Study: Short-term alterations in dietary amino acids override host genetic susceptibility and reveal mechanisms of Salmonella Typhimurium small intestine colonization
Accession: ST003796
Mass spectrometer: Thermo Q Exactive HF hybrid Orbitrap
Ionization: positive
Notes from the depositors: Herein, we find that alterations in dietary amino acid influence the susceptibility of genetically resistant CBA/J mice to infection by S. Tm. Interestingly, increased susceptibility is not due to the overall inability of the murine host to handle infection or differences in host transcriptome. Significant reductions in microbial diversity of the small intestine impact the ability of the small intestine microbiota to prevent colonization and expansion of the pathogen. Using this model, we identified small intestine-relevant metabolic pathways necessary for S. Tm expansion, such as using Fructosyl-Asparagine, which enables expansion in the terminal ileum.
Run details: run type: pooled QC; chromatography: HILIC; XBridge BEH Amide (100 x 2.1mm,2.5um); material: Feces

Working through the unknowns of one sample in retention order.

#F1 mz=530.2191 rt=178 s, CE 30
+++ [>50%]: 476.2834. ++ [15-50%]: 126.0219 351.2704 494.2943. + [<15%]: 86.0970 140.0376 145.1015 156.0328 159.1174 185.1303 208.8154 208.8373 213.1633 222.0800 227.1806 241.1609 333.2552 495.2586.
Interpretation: Fragments with one fitting formula: 159.1174 C12H15+, 145.1015 C11H13+.

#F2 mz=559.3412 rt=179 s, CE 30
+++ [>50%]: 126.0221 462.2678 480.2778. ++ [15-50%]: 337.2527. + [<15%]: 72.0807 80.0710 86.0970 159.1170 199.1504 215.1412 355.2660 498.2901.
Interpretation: Formula candidates: C28H51N2O7S+, score 0.16. Fragments with one fitting formula: 86.0970 C5H12N+, 72.0807 C4H10N+.

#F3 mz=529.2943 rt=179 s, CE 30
+++ [>50%]: 72.0809 [C4H10N+] 86.0969 [C5H12N+] 126.0220 [C2H8NO3S+] 157.1338 [C8H17N2O+] 185.1288 [C9H17N2O2+] 284.1973 285.2010 476.2457 [C26H38NO5S+ loss of 2 H2O + NH3] 494.2577 [C26H40NO6S+ loss of H2O + NH3] 512.2676 [C26H42NO7S+ loss of NH3]. ++ [15-50%]: 158.1375 185.1654 [C10H21N2O+] 186.1323 213.1599 [C11H21N2O2+] 333.2220 [C24H29O+ loss of C2H16N2O6S] 351.2309 [C16H35N2O4S+ loss of C10H10O3] 398.2838 458.2309.
Interpretation: Tentative composition C26H45N2O7S+.

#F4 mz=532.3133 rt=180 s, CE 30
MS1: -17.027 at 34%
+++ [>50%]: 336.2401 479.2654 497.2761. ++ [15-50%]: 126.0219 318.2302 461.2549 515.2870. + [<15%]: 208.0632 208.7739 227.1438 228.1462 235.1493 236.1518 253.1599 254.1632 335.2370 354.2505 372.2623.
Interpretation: Ion formula C26H47N2O7S+; adduct and structure open. What was isolated is the M+1 isotope of that ion.

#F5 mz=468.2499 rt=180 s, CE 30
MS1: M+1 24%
+++ [>50%]: 177.0548 [C10H9O3+] 468.2492 [precursor]. ++ [15-50%]: 72.0809 [C4H10N+] 147.0443 [C9H7O2+] 204.1022 [C12H14NO2+] 234.1126 [C13H16NO3+] 292.2020 [C16H26N3O2+ loss of C10H8O3] 322.2126 [C17H28N3O3+ loss of C9H6O2]. + [<15%]: 52.0259 126.0224 145.0287 [C9H5O2+] 233.1288 [C13H17N2O2+] 274.1909 [C16H24N3O+ loss of C10H10O4] 275.1752 [C16H23N2O2+ loss of C10H11NO3] 283.1766 304.2025 [C17H26N3O2+ loss of C9H8O3] 305.1856 [C17H25N2O3+ loss of C9H9NO2] 451.2232 [C26H31N2O5+ loss of NH3].
Interpretation: [M+H]+ of C26H33N3O5; a weak lead is COc1cc(C=CC(=O)NCCCCNCCCNC(=O)C=Cc2ccc(O)cc2)ccc1O or something close to it.
Possible structures for C26H33N3O5 [M+H]+ (probability): COc1cc(C=CC(=O)NCCCCNCCCNC(=O)C=Cc2ccc(O)cc2)ccc1O, p=4%; COc1cc(C=CC(=O)NCCCN(CCCCN)C(=O)C=Cc2ccc(O)cc2)ccc1O, p=4%; COc1cc(C=CC(=O)NCCCNCCCCNC(=O)C=Cc2ccc(O)cc2)ccc1O, p=3%; COc1cc(C=CC(=O)N(CCCCN)CCCNC(=O)C=Cc2ccc(O)cc2)ccc1O, p=3%; something else, p=86%

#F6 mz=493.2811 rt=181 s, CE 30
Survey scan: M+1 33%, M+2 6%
+++ [>50%]: 493.2810 [precursor]. ++ [15-50%]: 265.0859 [C17H13O3+]. + [<15%]: 84.0811 [C5H10N+] 98.0966 [C6H12N+] 100.0757 [C5H10NO+] 112.1120 [C7H14N+] 119.0491 [C8H7O+] 120.0570 [C8H8O+•] 129.1382 [C7H17N2+] 155.1180 [C8H15N2O+] 212.1749 214.1917 [C11H24N3O+] 229.2024 [C11H25N4O+] 251.0703 [C16H11O3+] 253.0860 [C16H13O3+] 322.1437 [C20H20NO3+ loss of C8H17N3O] 450.2367 464.2557 [C27H34N3O4+ loss of CH3N].
Interpretation: [M+H]+ of C28H36N4O4; a weak lead is O=C1C2c3cc(ccc3OC2c2ccc(O)cc2)C2CC(O)=NCCCN1CCCCNCCCN2 or something close to it. Class: 2-arylbenzofuran flavonoids.
Possible structures for C28H36N4O4 [M+H]+ (probability): O=C1C2c3cc(ccc3OC2c2ccc(O)cc2)C2CC(O)=NCCCN1CCCCNCCCN2, p=35%; O=C1CC2NCCCNCCCCN(CCCN1)C(=O)C=Cc1ccc(O)c(c1)Oc1ccc2cc1, p=12%; O=C1CC2NCCCNCCCCN(CCCN1)C(=O)C1c3c(cccc32)OC1c1ccc(O)cc1, p=11%; O=C1CC2NCCCCNCCCN(CCCN1)C(=O)C1c3cc2ccc3OC1c1ccc(O)cc1, p=6%; something else, p=36%

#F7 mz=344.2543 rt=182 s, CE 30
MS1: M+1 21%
+++ [>50%]: 86.0969 [C5H12N+] 185.1650 [C10H21N2O+ loss of C7H13NO3]. ++ [15-50%]: 72.0808 [C4H10N+] 199.1808 [C11H23N2O+ loss of C6H11NO3] 213.1599 [C11H21N2O2+ loss of C6H13NO2]. + [<15%]: 55.0546 69.0700 70.0652 85.0291 116.0707 [C5H10NO2+] 132.1018 208.1270 211.1079 227.1756 [C12H23N2O2+ loss of C5H11NO2] 231.1706 [C11H23N2O3+ loss of C6H11NO] 245.1859 327.0977 344.2548 [precursor].
Interpretation: [M+H]+ of C17H33N3O4; a weak lead is Val-Leu-Ile, CCC(C)C(NC(=O)C(CC(C)C)NC(=O)C(N)C(C)C)C(=O)O or something close to it. Class: Polypeptides.
Possible structures for C17H33N3O4 [M+H]+ (probability): Val-Ile-Ile, CCC(C)C(NC(=O)C(NC(=O)C(N)C(C)C)C(C)CC)C(=O)O, p=6%; Val-Ile-Leu, CCC(C)C(NC(=O)C(N)C(C)C)C(=O)NC(CC(C)C)C(=O)O, p=4%; Val-Leu-Ile, CCC(C)C(NC(=O)C(CC(C)C)NC(=O)C(N)C(C)C)C(=O)O, p=3%; something else, p=87%

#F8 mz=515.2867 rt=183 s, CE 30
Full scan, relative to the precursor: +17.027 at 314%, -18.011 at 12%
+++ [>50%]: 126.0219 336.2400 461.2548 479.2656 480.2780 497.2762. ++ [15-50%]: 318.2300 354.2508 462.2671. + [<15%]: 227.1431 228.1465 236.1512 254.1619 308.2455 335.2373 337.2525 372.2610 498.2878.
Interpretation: Ion formula C26H44NO7S+; adduct and structure open. What was isolated is the M+1 isotope of that ion.

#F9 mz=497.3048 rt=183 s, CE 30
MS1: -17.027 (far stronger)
+++ [>50%]: 126.0220 [C2H8NO3S+] 336.2402 [C19H32N2O3+•] 479.2656 480.2780 [C26H42NO5S+ loss of NH3]. ++ [15-50%]: 318.2305 [C19H30N2O2+•] 337.2525 354.2511 [C19H34N2O4+•] 461.2551 462.2669 [C26H40NO4S+ loss of H2O + NH3]. + [<15%]: 159.1167 [C12H15+] 199.1484 [C15H19+] 208.0640 [C7H14NO4S+] 227.1434 [C16H19O+] 228.1466 254.1627 319.2433 [C24H31+ loss of C2H14N2O5S] 335.2378 [C24H31O+ loss of C2H14N2O4S] 355.2638 [C24H35O2+ loss of C2H10N2O3S].
Interpretation: Tentative composition C26H45N2O5S+.
Possible structures for C26H41NO5S [M+NH4]+ (probability): CC(CCC(=O)NCCS(=O)(=O)O)C1CCC2C3C=CC4CC(=O)CCC4(C)C3CCC12C (in silico), p=6%; CC(CCC(=O)NCCS(=O)(=O)O)C1CCC2C3C(=O)CC4CC=CCC4(C)C3CCC12C (in silico), p=5%; something else, p=89%

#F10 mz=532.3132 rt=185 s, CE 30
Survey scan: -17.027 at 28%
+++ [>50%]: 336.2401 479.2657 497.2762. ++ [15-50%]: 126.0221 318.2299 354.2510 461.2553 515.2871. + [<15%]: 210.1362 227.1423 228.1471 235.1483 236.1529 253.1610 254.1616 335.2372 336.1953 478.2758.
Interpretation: Ion formula C26H47N2O7S+; adduct and structure open. What was isolated is the M+1 isotope of that ion.

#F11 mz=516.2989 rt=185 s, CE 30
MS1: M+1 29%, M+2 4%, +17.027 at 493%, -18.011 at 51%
+++ [>50%]: 126.0220 [C2H8NO3S+] 128.0176 464.2688 [C22H42NO7S+ loss of C4H4] 482.2792. ++ [15-50%]: 159.1170 [C12H15+] 337.2526 [C24H33O+ loss of C2H13NO6S] 339.2590 355.2635 [C24H35O2+ loss of C2H11NO5S]. + [<15%]: 85.0655 [C5H9O+] 127.0264 145.1019 [C11H13+] 147.1170 [C11H15+] 161.1333 [C12H17+] 199.1481 [C15H19+] 319.2429 [C24H31+ loss of C2H15NO7S] 321.2484 357.2700 452.2683 [C21H42NO7S+ loss of C5H4].
Interpretation: Ion formula C26H46NO7S+; adduct and structure open. Class: Steroids and steroid derivatives.

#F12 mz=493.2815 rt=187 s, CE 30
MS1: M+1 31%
+++ [>50%]: 493.2811 [precursor]. ++ [15-50%]: 265.0860 [C17H13O3+]. + [<15%]: 98.0968 [C6H12N+] 100.0758 [C5H10NO+] 112.1122 [C7H14N+] 119.0491 [C8H7O+] 120.0571 [C8H8O+•] 129.1387 [C7H17N2+] 155.1180 [C8H15N2O+] 212.1758 [C11H22N3O+] 214.1910 [C11H24N3O+] 229.2031 [C11H25N4O+] 251.0704 [C16H11O3+] 269.0818 322.1437 [C20H20NO3+ loss of C8H17N3O] 419.1917 450.2361 464.2565.
Interpretation: [M+H]+ of C28H36N4O4; a weak lead is O=C1C2c3cc(ccc3OC2c2ccc(O)cc2)C2CC(O)=NCCCN1CCCCNCCCN2 or something close to it. Class: 2-arylbenzofuran flavonoids.
Possible structures for C28H36N4O4 [M+H]+ (probability): O=C1C2c3cc(ccc3OC2c2ccc(O)cc2)C2CC(O)=NCCCN1CCCCNCCCN2, p=35%; O=C1CC2NCCCNCCCCN(CCCN1)C(=O)C=Cc1ccc(O)c(c1)Oc1ccc2cc1, p=12%; O=C1CC2NCCCNCCCCN(CCCN1)C(=O)C1c3c(cccc32)OC1c1ccc(O)cc1, p=11%; O=C1CC2NCCCCNCCCN(CCCN1)C(=O)C1c3cc2ccc3OC1c1ccc(O)cc1, p=6%; something else, p=36%

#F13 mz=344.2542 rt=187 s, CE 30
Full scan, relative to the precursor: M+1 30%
+++ [>50%]: 86.0969 [C5H12N+]. ++ [15-50%]: 72.0808 [C4H10N+] 185.1651 [C10H21N2O+ loss of C7H13NO3] 199.1807 [C11H23N2O+ loss of C6H11NO3] 213.1600 [C11H21N2O2+ loss of C6H13NO2] 227.1757 [C12H23N2O2+ loss of C5H11NO2]. + [<15%]: 55.0546 69.0699 70.0653 116.0706 132.1019 208.1525 231.1707 [C11H23N2O3+ loss of C6H11NO] 245.1846 327.0998 344.2526 [precursor].
Interpretation: [M+H]+ of C17H33N3O4; a weak lead is Val-Leu-Ile, CCC(C)C(NC(=O)C(CC(C)C)NC(=O)C(N)C(C)C)C(=O)O or something close to it. Class: Polypeptides.

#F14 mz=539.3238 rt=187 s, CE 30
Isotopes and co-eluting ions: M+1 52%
+++ [>50%]: 539.3257 [precursor]. ++ [15-50%]: 129.1389 [C7H17N2+] 147.0442 [C9H7O2+] 148.0041 191.0704 [C11H11O3+] 248.1284 [C14H18NO3+] 503.2627. + [<15%]: 59.9225 84.0815 [C5H10N+] 112.1120 [C7H14N+] 151.0760 [C9H11O2+] 155.1189 [C8H15N2O+] 204.1018 [C12H14NO2+] 319.2019 [C18H27N2O3+] 360.2313 [C23H28N4+•] 375.2415 [C22H33NO4+•] 485.2566 521.2727.
Interpretation: C30H43N4O5+; most likely C30H42N4O5 as [M+H]+. No structure assigned.
Possible structures for C30H42N4O5 [M+H]+ (probability): COc1ccc(C=CC(=O)N2CCCCNCCCNC(c3ccc(O)cc3)CC(=O)NCCC2)cc1OC (in silico), p=10%; something else, p=90%

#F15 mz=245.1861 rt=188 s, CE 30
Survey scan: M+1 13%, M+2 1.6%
+++ [>50%]: 86.0969 [C5H12N+ loss of C7H13NO3]. + [<15%]: 132.1020 199.1811 245.1861 [precursor].
Interpretation: [M+H]+ of C12H24N2O3; a weak lead is Leucylleucine, CC(C)CC(N)C(=O)NC(CC(C)C)C(=O)O or something close to it. Class: Carboxylic acids and derivatives.
Possible structures for C12H24N2O3 [M+H]+ (probability): Leucylleucine, CC(C)CC(N)C(=O)NC(CC(C)C)C(=O)O, p=53%; H-Leu-Ile-OH, CCC(C)C(NC(=O)C(N)CC(C)C)C(=O)O, p=7%; H-Ile-Leu-OH, CCC(C)C(N)C(=O)NC(CC(C)C)C(=O)O, p=4%; something else, p=36%

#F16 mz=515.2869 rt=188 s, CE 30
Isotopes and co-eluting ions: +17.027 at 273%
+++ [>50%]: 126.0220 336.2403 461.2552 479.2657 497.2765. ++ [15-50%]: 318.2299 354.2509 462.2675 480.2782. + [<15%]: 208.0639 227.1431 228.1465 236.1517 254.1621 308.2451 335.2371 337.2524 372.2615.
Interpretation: Tentative composition C26H44NO7S+. What was isolated is the M+1 isotope of that ion.

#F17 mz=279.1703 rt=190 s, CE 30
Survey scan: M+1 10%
+++ [>50%]: 120.0808 [C8H10N+ loss of C7H13NO3]. + [<15%]: 86.0968 [C5H12N+ loss of C10H11NO3] 132.0115 132.1018 148.0759 233.1651 279.1706 [precursor].
Interpretation: [M+H]+ of C15H22N2O3; a weak lead is H-Phe-Leu-OH, CC(C)CC(NC(=O)C(N)Cc1ccccc1)C(=O)O or something close to it. Class: Carboxylic acids and derivatives.

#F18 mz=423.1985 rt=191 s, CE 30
+++ [>50%]: 84.0813 [C5H10N+] 123.0804 [C8H11O+] 318.1561 [C15H28NO2S2+ loss of C3H7NO3] 423.1980 [precursor]. ++ [15-50%]: 129.1024 [C6H13N2O+] 187.0791 [C9H15O2S+] 189.1239 [C8H17N2O3+] 235.0825 [C10H19O2S2+ loss of C8H16N2O3] 254.1572 [C14H24NOS+ loss of C4H11NO4S] 359.1998 [C17H31N2O4S+ loss of CH4OS] 405.1882 [C18H33N2O4S2+ loss of H2O]. + [<15%]: 79.0551 [C6H7+] 95.0857 [C7H11+] 130.0862 [C6H12NO2+] 171.0839 [C9H15OS+] 206.1543 [C13H20NO+] 341.1898 [C17H29N2O3S+ loss of CH6O2S] 381.1877 [C16H33N2O4S2+ loss of C2H2O].
Interpretation: C18H35N2O5S2+; most likely C18H34N2O5S2 as [M+H]+. No structure assigned. Class: Carboxylic acids and derivatives.

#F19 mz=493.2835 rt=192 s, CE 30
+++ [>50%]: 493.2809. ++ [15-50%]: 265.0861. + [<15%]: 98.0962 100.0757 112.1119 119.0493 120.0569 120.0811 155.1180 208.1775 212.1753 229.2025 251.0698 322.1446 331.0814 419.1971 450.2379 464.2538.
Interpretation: Fragments with one fitting formula: 155.1180 C8H15N2O+, 120.0811 C8H10N+, 112.1119 C7H14N+, 100.0757 C5H10NO+, 98.0962 C6H12N+.

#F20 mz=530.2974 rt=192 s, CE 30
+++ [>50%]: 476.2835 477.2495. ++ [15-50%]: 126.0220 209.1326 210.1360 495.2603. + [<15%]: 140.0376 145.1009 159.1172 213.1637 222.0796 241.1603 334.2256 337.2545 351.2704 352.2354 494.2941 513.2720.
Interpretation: Ion formula C26H45N2O7S+; adduct and structure open. What was isolated is the M+1 isotope of that ion. The spectrum may be mixed.

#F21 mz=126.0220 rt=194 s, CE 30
+++ [>50%]: 108.0114 [C2H6NO2S+ loss of H2O] 126.0220 [precursor]. + [<15%]: 84.0449.
Interpretation: [M+H]+ of C2H7NO3S; best candidate, uncertain: Taurine, NCCS(=O)(=O)O. Class: Organic sulfonic acids and derivatives. This scan alone may not settle the call.
Possible structures for C2H7NO3S [M+H]+ (probability): Taurine, NCCS(=O)(=O)O, p=59%; something else, p=41%

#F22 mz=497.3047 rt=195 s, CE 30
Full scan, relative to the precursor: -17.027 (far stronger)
+++ [>50%]: 126.0220 [C2H8NO3S+] 336.2403 [C19H32N2O3+•] 461.2553 479.2659. ++ [15-50%]: 318.2298 [C19H30N2O2+•] 354.2504 462.2680 [C26H40NO4S+ loss of H2O + NH3] 480.2780 [C26H42NO5S+ loss of NH3]. + [<15%]: 159.1170 [C12H15+] 209.1329 227.1438 [C16H19O+] 228.1467 236.1511 [C13H20N2O2+•] 254.1620 308.2451 335.2368 337.2524 372.2602.
Interpretation: Tentative composition C26H45N2O5S+.
Possible structures for C26H41NO5S [M+NH4]+ (probability): CC(CCC(=O)NCCS(=O)(=O)O)C1CCC2C3C=CC4CC(=O)CCC4(C)C3CCC12C (in silico), p=6%; CC(CCC(=O)NCCS(=O)(=O)O)C1CCC2C3C(=O)CC4CC=CCC4(C)C3CCC12C (in silico), p=5%; something else, p=89%

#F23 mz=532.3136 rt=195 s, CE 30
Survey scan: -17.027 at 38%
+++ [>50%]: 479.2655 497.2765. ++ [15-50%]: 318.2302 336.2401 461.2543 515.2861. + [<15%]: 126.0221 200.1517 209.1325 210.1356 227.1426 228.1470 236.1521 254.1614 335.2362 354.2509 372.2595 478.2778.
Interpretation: Ion formula C26H47N2O7S+; adduct and structure open. What was isolated is the M+1 isotope of that ion.

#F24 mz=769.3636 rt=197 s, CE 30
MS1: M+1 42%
+++ [>50%]: 180.1020 [C10H14NO2+] 303.1703 [C17H23N2O3+]. ++ [15-50%]: 343.1645 [C19H23N2O4+] 344.1731 [C19H24N2O4+•] 479.2022 [C23H31N2O9+]. + [<15%]: 120.0806 124.0759 [C7H10NO+] 164.0704 166.0864 [C9H12NO2+] 291.1707 [C16H23N2O3+] 301.1555 [C17H21N2O3+] 302.1560 354.1127 356.1348 [C16H22NO8+] 443.3768 468.2511 593.3326 644.2822 [C32H42N3O11+ loss of C7H11NO].
Interpretation: Tentative composition C39H53N4O12+. Class: Tetrapyrroles and derivatives.

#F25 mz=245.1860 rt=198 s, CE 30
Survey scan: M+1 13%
+++ [>50%]: 86.0969 [C5H12N+ loss of C7H13NO3]. + [<15%]: 69.0701 132.1021 199.1809 245.1862 [precursor].
Interpretation: [M+H]+ of C12H24N2O3; a weak lead is H-Leu-Ile-OH, CCC(C)C(NC(=O)C(N)CC(C)C)C(=O)O or something close to it. Class: Carboxylic acids and derivatives.
Possible structures for C12H24N2O3 [M+H]+ (probability): Isoleucylisoleucine, CCC(C)C(N)C(=O)NC(C(=O)O)C(C)CC, p=6%; Leucylleucine, CC(C)CC(N)C(=O)NC(CC(C)C)C(=O)O, p=5%; H-Leu-Ile-OH, CCC(C)C(NC(=O)C(N)CC(C)C)C(=O)O, p=5%; H-Ile-Leu-OH, CCC(C)C(N)C(=O)NC(CC(C)C)C(=O)O, p=4%; something else, p=80%
